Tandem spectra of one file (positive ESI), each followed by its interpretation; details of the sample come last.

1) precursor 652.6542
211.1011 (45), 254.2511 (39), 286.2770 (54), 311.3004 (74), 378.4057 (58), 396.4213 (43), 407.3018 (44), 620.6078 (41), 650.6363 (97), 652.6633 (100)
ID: Unassigned. Retention 11.8 min.

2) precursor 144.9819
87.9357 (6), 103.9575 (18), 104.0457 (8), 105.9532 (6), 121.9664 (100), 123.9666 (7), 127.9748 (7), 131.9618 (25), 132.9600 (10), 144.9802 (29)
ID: Likely iron adduct ion: FeC3H7NO2+. Retention 11.7 min.

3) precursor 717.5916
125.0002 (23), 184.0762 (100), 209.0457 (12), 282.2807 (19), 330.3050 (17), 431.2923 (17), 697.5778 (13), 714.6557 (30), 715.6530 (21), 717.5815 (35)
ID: Probably SM 35:1;O2, C40H81N2O6P, as [M+H]+. Retention 11.8 min.

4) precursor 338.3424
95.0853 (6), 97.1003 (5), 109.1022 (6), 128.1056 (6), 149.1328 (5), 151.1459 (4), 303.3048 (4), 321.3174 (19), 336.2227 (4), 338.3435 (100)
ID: Losses from the precursor: H2O + NH3 to 303.3048. Tentative composition C22H44NO+. Retention 11.7 min.

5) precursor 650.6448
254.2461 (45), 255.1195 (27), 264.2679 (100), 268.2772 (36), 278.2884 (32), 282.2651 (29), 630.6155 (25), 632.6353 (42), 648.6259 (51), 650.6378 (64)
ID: Losses from the precursor: H2O to 632.6353. Retention 11.9 min.

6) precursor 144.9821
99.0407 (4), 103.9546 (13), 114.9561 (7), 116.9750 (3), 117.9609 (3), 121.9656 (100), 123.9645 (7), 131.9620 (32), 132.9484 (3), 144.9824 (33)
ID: Reads as inorganic or metal-containing ion. Retention 12.0 min.

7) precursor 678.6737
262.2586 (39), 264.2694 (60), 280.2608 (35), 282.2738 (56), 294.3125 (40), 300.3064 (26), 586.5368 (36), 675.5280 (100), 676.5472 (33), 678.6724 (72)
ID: Tentative composition C44H88NO3+. A better scan would help confirm this. Some main peaks are unassigned, so the spectrum may be mixed. Retention 12.0 min.

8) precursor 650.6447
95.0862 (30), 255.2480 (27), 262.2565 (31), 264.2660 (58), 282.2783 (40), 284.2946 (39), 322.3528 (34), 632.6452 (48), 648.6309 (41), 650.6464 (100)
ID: Tentative composition C42H84NO3+. Retention 11.9 min.

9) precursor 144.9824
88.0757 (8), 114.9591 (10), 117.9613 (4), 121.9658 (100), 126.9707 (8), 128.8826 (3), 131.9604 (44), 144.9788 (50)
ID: Reads as inorganic or metal-containing ion. Retention 11.8 min.

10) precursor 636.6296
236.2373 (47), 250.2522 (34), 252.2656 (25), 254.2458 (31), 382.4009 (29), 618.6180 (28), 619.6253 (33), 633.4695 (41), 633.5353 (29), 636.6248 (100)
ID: Losses from the precursor: H2O to 618.6180. Composition C41H82NO3+; not identified further. Retention 12.1 min.

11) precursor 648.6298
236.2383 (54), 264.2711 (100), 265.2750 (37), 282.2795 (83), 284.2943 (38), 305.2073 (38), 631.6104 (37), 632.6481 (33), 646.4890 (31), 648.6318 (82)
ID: Tentative composition C42H82NO3+. Retention 12.0 min.

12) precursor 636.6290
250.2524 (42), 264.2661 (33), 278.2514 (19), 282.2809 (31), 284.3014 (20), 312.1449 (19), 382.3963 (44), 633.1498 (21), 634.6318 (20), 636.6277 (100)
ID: Tentative composition C41H82NO3+. Retention 11.9 min.

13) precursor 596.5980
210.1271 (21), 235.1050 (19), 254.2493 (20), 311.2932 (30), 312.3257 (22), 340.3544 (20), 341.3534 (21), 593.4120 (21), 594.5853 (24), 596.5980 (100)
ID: Tentative composition C38H78NO3+. Retention 11.7 min.

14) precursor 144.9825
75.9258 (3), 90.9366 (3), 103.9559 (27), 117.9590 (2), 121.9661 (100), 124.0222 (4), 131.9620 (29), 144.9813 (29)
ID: Reads as inorganic or metal-containing ion. Retention 12.0 min.

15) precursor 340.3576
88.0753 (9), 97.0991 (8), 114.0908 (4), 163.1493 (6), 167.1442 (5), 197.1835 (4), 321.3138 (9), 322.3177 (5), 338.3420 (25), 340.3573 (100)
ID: Tentative composition C22H46NO+. Retention 12.1 min.

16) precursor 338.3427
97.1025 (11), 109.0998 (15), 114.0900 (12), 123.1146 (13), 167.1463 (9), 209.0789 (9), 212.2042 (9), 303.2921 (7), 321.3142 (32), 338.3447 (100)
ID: No annotation. Retention 12.1 min.

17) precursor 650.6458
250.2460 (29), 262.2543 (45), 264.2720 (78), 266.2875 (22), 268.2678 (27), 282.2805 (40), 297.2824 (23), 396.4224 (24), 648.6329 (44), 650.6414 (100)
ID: Tentative composition C42H84NO3+. Some main peaks are unassigned, so the spectrum may be mixed. Retention 11.9 min.

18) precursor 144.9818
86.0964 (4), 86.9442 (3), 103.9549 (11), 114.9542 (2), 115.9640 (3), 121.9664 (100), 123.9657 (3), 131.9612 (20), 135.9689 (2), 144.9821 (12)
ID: Reads as inorganic or metal-containing ion. Retention 12.1 min.

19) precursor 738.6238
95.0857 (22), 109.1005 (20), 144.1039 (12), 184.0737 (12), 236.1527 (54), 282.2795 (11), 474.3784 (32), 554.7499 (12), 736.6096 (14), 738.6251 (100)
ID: Tentative composition C44H84NO7+. Retention 11.9 min.

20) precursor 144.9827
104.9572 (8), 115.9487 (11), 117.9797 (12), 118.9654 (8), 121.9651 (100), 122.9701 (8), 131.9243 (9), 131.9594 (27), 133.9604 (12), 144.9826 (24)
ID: Reads as inorganic or metal-containing ion. Retention 11.7 min.

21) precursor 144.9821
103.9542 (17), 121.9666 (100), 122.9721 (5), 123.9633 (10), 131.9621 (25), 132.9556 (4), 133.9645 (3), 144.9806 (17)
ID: Reads as inorganic or metal-containing ion. Retention 12.0 min.

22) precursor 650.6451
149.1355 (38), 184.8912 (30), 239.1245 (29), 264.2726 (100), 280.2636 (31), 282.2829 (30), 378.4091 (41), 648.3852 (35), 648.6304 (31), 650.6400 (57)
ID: Tentative composition C42H84NO3+. Some main peaks are unassigned, so the spectrum may be mixed. Retention 11.7 min.

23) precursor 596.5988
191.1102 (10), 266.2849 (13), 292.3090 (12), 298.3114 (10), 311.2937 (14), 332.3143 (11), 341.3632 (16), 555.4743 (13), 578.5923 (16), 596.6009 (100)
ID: Tentatively the lipid Cer 38:0;O2 (C38H77NO3, [M+H]+). Retention 11.7 min.

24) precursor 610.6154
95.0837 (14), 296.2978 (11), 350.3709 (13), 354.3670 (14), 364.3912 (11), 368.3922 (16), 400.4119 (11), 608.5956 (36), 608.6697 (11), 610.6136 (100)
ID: No annotation. Retention 11.9 min.

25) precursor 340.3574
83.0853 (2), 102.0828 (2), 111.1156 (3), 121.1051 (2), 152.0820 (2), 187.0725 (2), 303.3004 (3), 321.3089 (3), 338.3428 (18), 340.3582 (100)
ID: Tentative composition C22H46NO+. Retention 12.1 min.

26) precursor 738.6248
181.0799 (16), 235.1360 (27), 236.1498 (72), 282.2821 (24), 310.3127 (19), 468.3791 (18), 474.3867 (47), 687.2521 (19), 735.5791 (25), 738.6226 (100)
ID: Tentative composition C44H84NO7+. Retention 11.9 min.

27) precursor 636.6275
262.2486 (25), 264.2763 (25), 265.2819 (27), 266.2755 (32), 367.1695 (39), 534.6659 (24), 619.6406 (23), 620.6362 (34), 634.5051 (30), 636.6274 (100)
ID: Tentative composition C41H82NO3+. Some main peaks are unassigned, so the spectrum may be mixed. Retention 12.1 min.

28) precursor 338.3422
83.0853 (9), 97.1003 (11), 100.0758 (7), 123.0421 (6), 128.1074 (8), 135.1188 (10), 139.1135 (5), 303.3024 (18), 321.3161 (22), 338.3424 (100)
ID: Losses from the precursor: NH3 to 321.3161. Composition C22H44NO+; not identified further. Retention 11.7 min.

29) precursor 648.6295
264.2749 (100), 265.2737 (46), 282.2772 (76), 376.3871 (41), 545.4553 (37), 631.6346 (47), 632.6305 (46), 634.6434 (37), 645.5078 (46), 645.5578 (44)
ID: Tentative composition C42H82NO3+. Some main peaks are unassigned, so the spectrum may be mixed. Retention 12.0 min.

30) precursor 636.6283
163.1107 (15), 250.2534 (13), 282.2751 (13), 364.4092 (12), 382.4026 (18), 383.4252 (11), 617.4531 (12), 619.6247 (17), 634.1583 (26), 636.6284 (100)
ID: Tentative composition C41H82NO3+. Retention 12.0 min.

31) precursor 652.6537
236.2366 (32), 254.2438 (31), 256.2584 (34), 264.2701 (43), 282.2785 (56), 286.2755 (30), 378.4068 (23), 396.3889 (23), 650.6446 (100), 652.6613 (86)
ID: No confident match or formula. Retention 11.7 min.

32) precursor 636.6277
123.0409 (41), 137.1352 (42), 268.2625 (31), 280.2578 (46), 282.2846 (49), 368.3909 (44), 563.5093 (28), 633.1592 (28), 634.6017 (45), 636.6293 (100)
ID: Tentative composition C41H82NO3+. A better scan would help confirm this. Some main peaks are unassigned, so the spectrum may be mixed. Retention 11.7 min.

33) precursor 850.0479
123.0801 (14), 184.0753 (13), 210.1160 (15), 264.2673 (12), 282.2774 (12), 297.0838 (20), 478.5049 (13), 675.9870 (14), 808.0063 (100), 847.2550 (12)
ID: No confident match or formula. Retention 12.0 min.

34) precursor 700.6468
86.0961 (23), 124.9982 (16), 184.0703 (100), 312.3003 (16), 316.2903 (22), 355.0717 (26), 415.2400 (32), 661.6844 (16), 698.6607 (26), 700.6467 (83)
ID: Low-mass fragments fit 86.0961 C5H12N+. Possible markers: 86.0961 (leucine or isoleucine immonium). Retention 11.7 min.

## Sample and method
Instrument: maXis 4G
Run type: blank
Method: maXis 4G LC-MS
Project: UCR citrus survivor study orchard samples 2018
